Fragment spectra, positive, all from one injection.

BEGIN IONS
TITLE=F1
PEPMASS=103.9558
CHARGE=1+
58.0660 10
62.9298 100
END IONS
Likely inorganic or metal-containing ion. This scan alone may not settle the call. Estimated probability 0.78. Retention 557 s.

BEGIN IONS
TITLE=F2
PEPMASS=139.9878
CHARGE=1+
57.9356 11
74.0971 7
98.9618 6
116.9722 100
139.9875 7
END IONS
Likely nickel adduct ion: NiC4H6N2+. Estimated probability 0.60. Retention 554 s.

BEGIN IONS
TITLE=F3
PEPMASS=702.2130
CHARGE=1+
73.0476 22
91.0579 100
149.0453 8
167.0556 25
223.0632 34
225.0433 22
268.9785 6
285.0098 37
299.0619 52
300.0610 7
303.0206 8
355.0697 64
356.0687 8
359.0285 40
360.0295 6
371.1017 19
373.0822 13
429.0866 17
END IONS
Likely siloxane background ion. Estimated probability 0.95. Retention 553 s.

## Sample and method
Organism or sample type: Rattus norvegicus
Mass spectrometer: Q Exactive
Run details: method: C18 reverse phase, positive mode, Q Exactive; strain: Sprague Dawley; extract: methanol-water methanol-water (1:1); material: feces; treatment: prebiotic diet (GOS and polydextrose); latitude and longitude as deposited: 42.06 N, 87.67 W; time: time point 2
Study: ONR Primary - Stool and Plasma
Repository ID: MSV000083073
